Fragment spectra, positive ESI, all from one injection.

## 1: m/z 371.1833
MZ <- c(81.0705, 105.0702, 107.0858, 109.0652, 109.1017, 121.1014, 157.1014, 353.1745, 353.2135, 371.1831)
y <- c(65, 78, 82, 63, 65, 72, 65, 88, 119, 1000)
Ion formula probably C20H28NaO5+. RT 9.3 min.
Fragment ions: 371.1831 precursor; 157.1014 C12H13+; 109.1017 C8H13+; 109.0652 C7H9O+; 107.0858 C8H11+; 105.0702 C8H9+; 81.0705 C6H9+

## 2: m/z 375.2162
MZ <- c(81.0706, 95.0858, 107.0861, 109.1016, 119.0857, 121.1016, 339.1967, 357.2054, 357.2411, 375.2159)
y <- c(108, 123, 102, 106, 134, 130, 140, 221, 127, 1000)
The ion is C22H31O5+. RT 9.4 min.
Fragment ions: 375.2159 precursor; 339.1967 C22H27O3+; 119.0857 C9H11+; 109.1016 C8H13+; 107.0861 C8H11+; 95.0858 C7H11+; 81.0706 C6H9+

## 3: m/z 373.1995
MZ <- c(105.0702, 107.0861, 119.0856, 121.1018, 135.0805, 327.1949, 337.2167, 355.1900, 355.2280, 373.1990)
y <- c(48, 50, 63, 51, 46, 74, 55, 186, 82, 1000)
Neutral losses: H2O to 355.1900, CH2O2 to 327.1949. Fragments with one fitting formula: 119.0856 C9H11+, 107.0861 C8H11+, 105.0702 C8H9+. RT 8.5 min.

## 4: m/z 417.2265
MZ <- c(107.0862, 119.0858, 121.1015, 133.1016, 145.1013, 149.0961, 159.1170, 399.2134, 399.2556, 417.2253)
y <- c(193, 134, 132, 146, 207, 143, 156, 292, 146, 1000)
Fragments with one fitting formula: 149.0961 C10H13O+, 119.0858 C9H11+, 107.0862 C8H11+. RT 8.7 min.

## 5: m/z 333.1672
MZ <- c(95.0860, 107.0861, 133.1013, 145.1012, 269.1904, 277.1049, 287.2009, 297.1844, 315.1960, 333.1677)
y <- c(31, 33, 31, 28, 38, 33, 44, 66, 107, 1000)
Neutral losses: C4H8 to 277.1049. Fragments with one fitting formula: 107.0861 C8H11+, 95.0860 C7H11+. RT 9.2 min.

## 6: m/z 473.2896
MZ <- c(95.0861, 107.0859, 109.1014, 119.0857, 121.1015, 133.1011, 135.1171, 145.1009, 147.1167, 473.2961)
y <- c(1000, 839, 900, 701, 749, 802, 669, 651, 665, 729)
Ion formula probably C28H41O6+. This spectrum alone may not be enough to confirm it. RT 9.6 min.
Fragment ions: 473.2961 precursor; 147.1167 C11H15+; 135.1171 C10H15+; 119.0857 C9H11+; 109.1014 C8H13+; 107.0859 C8H11+; 95.0861 C7H11+

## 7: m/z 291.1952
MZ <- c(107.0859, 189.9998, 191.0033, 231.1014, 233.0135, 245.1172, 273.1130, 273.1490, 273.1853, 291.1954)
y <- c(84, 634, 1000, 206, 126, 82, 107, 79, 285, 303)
Ion formula probably C18H27O3+. Much of the strong signal is not assigned to this ion. RT 9.0 min.

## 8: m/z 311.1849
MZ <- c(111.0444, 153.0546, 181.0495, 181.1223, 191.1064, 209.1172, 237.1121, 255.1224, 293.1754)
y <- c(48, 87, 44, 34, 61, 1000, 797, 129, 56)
Likely formula C17H26O5 ([M+H]+, ion C17H27O5+). RT 9.0 min.
Fragment ions: 293.1754 C17H25O4+; 255.1224 C13H19O5+; 237.1121 C13H17O4+; 209.1172 C12H17O3+; 191.1064 C12H15O2+; 181.0495 C9H9O4+; 153.0546 C8H9O3+; 111.0444 C6H7O2+

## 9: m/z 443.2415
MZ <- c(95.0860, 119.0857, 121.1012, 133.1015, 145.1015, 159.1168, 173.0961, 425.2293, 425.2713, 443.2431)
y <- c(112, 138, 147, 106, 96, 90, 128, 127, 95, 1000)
Ion formula probably C26H35O6+. This scan alone may not settle the call. RT 8.8 min.
Fragment ions: 443.2431 precursor; 173.0961 C12H13O+; 119.0857 C9H11+; 95.0860 C7H11+

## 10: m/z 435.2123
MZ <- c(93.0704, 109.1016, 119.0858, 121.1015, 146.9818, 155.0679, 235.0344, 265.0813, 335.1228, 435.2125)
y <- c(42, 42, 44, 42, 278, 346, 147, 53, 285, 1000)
[M+Na]+ of C18H37O8P; a weak lead is bis(2-butoxyethyl) 2-(4-oxobutoxy)ethyl phosphate, CCCCOCCOP(=O)(OCCOCCCC)OCCOCCCC=O or something close to it. Likely class: Organic phosphoric acids and derivatives. RT 9.4 min.
Fragment ions: 435.2125 precursor; 335.1228 C12H25NaO7P+; 265.0813 C8H19NaO6P+; 235.0344 C6H13NaO6P+; 155.0679 C6H12NaO3+; 146.9818 C2H5NaO4P+; 119.0858 C9H11+; 109.1016 C8H13+; 93.0704 C7H9+
Candidates for C18H37O8P [M+Na]+, with the chance of each: 43% bis(2-butoxyethyl) 2-(4-oxobutoxy)ethyl phosphate, CCCCOCCOP(=O)(OCCOCCCC)OCCOCCCC=O; 57% something else

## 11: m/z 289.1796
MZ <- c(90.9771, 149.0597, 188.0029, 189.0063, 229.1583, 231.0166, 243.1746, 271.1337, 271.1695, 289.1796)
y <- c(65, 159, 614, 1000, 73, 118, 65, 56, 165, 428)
The ion is C18H25O3+. Much of the strong signal is not assigned to this ion. RT 9.0 min.

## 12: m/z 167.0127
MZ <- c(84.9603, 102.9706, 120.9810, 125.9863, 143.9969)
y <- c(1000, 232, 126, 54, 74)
Reads as inorganic or metal-containing ion. RT 9.3 min.

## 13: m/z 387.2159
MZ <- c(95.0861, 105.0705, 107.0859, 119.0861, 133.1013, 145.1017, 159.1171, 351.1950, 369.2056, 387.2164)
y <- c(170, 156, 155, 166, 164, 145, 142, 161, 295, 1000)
The ion is C23H31O5+. RT 8.5 min.
Fragment ions: 387.2164 precursor; 119.0861 C9H11+; 107.0859 C8H11+; 105.0705 C8H9+; 95.0861 C7H11+
Candidates, with the chance of each: 5% CC1(C)C(=O)C(O)CC2C1=CC(O)C1C2(C)C(=O)CC2(C)C(C=O)C(O)CC12C as [M+H-H2O]+; 5% CC1(C)C(=O)C(O)CC2C1=CCC1C2(C)C(=O)CC2(C)C(C=O)C(=O)CC12C as [M+H]+ (in silico); 90% something else

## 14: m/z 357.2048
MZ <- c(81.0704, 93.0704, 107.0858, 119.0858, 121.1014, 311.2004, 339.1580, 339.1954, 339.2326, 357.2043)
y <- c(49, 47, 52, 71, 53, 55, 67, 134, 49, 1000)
Ion formula probably C20H30NaO4+. Another ion of the same compound would help confirm this. RT 9.4 min.
Fragment ions: 357.2043 precursor; 119.0858 C9H11+; 107.0858 C8H11+; 93.0704 C7H9+; 81.0704 C6H9+

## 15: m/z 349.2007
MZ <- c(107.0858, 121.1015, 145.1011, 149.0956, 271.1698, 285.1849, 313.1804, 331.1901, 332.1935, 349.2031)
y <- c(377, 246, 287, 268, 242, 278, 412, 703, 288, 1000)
Likely formula C20H28O5 ([M+H]+, ion C20H29O5+). RT 9.0 min.
Fragment ions: 349.2031 precursor; 313.1804 C20H25O3+; 285.1849 C19H25O2+; 271.1698 C18H23O2+; 149.0956 C10H13O+; 107.0858 C8H11+

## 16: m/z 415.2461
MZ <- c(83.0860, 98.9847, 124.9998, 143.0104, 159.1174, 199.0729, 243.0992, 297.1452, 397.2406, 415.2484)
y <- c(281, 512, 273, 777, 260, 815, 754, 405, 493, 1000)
[M+H]+ of C18H39O8P; probably bis(2-butoxyethyl) 2-(3-hydroxybutoxy)ethyl phosphate, CCCCOCCOP(=O)(OCCOCCCC)OCCOCCC(C)O or a near isomer. RT 9.0 min.
Fragment ions: 415.2484 precursor; 243.0992 C8H20O6P+; 199.0729 C6H16O5P+; 143.0104 C2H8O5P+; 124.9998 C2H6O4P+; 98.9847 H4O4P+; 83.0860 C6H11+

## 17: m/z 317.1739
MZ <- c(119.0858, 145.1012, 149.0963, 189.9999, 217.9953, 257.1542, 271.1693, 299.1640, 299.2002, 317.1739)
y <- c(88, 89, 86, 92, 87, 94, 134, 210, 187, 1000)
Likely formula C19H24O4 ([M+H]+, ion C19H25O4+). RT 8.9 min.
Fragment ions: 317.1739 precursor; 299.1640 C19H23O3+; 271.1693 C18H23O2+; 257.1542 C17H21O2+; 149.0963 C10H13O+; 119.0858 C9H11+

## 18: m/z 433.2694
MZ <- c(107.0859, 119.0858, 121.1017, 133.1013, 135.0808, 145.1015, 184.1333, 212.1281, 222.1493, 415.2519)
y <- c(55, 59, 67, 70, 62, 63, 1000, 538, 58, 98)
Formula candidates: C24H37N2O5+ (score 0.74, explains 95%). Assuming C24H37N2O5+: assigned ions: 222.1493 C13H20NO2+, 212.1281 C11H18NO3+, 184.1333 C10H18NO2+, 119.0858 C9H11+, 107.0859 C8H11+. RT 8.9 min.

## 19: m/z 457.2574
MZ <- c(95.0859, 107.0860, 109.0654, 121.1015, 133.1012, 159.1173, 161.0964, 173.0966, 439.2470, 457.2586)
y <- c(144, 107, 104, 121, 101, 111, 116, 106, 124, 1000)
Ion formula probably C27H37O6+. RT 8.6 min.
Fragment ions: 457.2586 precursor; 173.0966 C12H13O+; 161.0964 C11H13O+; 109.0654 C7H9O+; 107.0860 C8H11+; 95.0859 C7H11+

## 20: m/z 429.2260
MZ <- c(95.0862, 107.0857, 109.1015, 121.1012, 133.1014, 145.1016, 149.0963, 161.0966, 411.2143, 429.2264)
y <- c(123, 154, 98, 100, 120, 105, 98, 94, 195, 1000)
The ion is C25H33O6+. RT 8.5 min.
Fragment ions: 429.2264 precursor; 161.0966 C11H13O+; 149.0963 C10H13O+; 109.1015 C8H13+; 107.0857 C8H11+; 95.0862 C7H11+

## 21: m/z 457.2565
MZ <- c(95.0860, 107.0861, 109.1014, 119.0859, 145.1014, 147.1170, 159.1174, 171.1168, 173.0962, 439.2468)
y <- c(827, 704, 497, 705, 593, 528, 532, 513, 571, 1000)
Neutral losses: H2O to 439.2468. Formula candidates: C20H42O9P+ (score 0.85, explains 91%); C25H38NaO6+ (score 0.12, explains 91%). If right, neutral C20H41O9P, [M+H]+. Assuming C20H42O9P+: fragments: 439.2468 C20H40O8P+, 173.0962 C12H13O+, 171.1168 C13H15+, 147.1170 C11H15+, 119.0859 C9H11+, 109.1014 C8H13+, 107.0861 C8H11+, 95.0860 C7H11+. RT 9.0 min.

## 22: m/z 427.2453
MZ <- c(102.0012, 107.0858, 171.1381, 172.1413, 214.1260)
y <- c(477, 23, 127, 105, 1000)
Ion formula probably C24H36NaO5+. This spectrum alone may not be enough to confirm it. Much of the strong signal is not assigned to this ion. RT 9.3 min.

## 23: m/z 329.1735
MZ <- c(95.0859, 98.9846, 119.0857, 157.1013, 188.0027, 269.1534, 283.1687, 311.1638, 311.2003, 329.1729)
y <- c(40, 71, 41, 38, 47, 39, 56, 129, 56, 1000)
Neutral losses: H2O to 311.1638, CH2O2 to 283.1687, C2H4O2 to 269.1534. Fragments with one fitting formula: 157.1013 C12H13+, 119.0857 C9H11+, 95.0859 C7H11+. RT 9.1 min.

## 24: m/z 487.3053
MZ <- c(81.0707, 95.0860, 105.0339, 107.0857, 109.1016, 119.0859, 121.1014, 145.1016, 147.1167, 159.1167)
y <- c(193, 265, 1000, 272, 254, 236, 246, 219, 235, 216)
Ion formula probably C29H43O6+. This scan alone may not settle the call. RT 9.5 min.
Fragment ions: 147.1167 C11H15+; 119.0859 C9H11+; 109.1016 C8H13+; 107.0857 C8H11+; 105.0339 C7H5O+; 95.0860 C7H11+; 81.0707 C6H9+

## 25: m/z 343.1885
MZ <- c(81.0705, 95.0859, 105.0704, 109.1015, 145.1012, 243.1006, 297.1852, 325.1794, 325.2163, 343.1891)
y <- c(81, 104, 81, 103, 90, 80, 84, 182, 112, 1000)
Neutral losses: H2O to 325.1794. Fragments with one fitting formula: 109.1015 C8H13+, 105.0704 C8H9+, 95.0859 C7H11+, 81.0705 C6H9+. RT 9.3 min.

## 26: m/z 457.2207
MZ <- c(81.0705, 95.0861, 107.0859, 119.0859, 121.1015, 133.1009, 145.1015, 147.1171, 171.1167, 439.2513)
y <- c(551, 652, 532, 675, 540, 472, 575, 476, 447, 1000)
Fragments with one fitting formula: 171.1167 C13H15+, 147.1171 C11H15+, 119.0859 C9H11+, 107.0859 C8H11+, 95.0861 C7H11+, 81.0705 C6H9+. RT 8.7 min.

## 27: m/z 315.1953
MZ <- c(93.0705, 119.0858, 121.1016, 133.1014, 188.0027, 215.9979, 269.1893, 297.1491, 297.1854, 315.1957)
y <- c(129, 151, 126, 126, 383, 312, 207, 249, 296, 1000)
The ion is C20H27O3+. RT 8.9 min.
Fragment ions: 315.1957 precursor; 297.1854 C20H25O2+; 119.0858 C9H11+; 93.0705 C7H9+
Candidates for C20H26O3 [M+H]+, with the chance of each: 12% 4-Oxoretinoic acid, CC(C=CC1=C(C)C(=O)CCC1(C)C)=CC=CC(C)=CC(=O)O; 88% something else

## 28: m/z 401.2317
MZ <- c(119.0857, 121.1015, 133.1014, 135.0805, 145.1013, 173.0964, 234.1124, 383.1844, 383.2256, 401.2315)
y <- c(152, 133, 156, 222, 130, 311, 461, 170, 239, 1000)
The ion is C24H33O5+. RT 8.4 min.
Fragment ions: 401.2315 precursor; 173.0964 C12H13O+; 119.0857 C9H11+

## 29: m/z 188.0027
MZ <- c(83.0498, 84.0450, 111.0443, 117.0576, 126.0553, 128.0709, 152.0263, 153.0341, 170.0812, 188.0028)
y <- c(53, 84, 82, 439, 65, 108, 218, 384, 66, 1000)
Ion formula probably C8H8Cl2N+. This spectrum alone may not be enough to confirm it. RT 9.1 min.

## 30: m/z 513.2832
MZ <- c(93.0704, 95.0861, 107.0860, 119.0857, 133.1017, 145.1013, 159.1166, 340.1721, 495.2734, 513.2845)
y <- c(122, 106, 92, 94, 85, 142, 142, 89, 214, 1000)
Neutral losses: H2O to 495.2734. Fragments with one fitting formula: 119.0857 C9H11+, 107.0860 C8H11+, 95.0861 C7H11+, 93.0704 C7H9+. RT 9.0 min.

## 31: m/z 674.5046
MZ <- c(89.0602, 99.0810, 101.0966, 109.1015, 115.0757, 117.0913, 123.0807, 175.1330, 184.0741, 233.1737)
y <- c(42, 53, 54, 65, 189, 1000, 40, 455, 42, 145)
[M+NH4]+ of C33H68O12; best candidate, uncertain: PPG (11), CC(O)COC(C)COC(C)COC(C)COC(C)COC(C)COC(C)COC(C)COC(C)COC(C)COC(C)CO. Likely class: Organooxygen compounds. RT 9.5 min.
Fragment ions: 175.1330 C9H19O3+; 123.0807 C8H11O+; 117.0913 C6H13O2+; 115.0757 C6H11O2+; 109.1015 C8H13+; 101.0966 C6H13O+; 99.0810 C6H11O+; 89.0602 C4H9O2+
Candidates for C33H68O12 [M+NH4]+, with the chance of each: 69% PPG (11), CC(O)COC(C)COC(C)COC(C)COC(C)COC(C)COC(C)COC(C)COC(C)COC(C)COC(C)CO; 31% something else

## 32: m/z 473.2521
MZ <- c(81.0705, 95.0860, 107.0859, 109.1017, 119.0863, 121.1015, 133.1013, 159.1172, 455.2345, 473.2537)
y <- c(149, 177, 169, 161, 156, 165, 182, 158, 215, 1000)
Ion formula probably C27H37O7+. This scan alone may not settle the call. RT 8.6 min.
Fragment ions: 473.2537 precursor; 119.0863 C9H11+; 109.1017 C8H13+; 107.0859 C8H11+; 95.0860 C7H11+; 81.0705 C6H9+

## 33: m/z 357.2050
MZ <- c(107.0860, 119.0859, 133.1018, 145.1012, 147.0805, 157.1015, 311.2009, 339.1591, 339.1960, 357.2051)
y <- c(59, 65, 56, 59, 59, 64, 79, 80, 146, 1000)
Ion formula probably C22H29O4+. This scan alone may not settle the call. RT 8.9 min.
Fragment ions: 357.2051 precursor; 339.1960 C22H27O3+; 311.2009 C21H27O2+; 157.1015 C12H13+; 147.0805 C10H11O+; 119.0859 C9H11+; 107.0860 C8H11+

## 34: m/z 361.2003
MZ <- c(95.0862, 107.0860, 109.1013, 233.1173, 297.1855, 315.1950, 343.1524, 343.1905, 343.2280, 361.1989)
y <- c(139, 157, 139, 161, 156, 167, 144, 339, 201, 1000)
Neutral losses: H2O to 343.1905, CH2O2 to 315.1950, CH2O2 + H2O to 297.1855. Fragments with one fitting formula: 109.1013 C8H13+, 107.0860 C8H11+, 95.0862 C7H11+. RT 8.8 min.

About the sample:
Source given for the study: environmental samples
Acquired on: Q Exactive
Preparation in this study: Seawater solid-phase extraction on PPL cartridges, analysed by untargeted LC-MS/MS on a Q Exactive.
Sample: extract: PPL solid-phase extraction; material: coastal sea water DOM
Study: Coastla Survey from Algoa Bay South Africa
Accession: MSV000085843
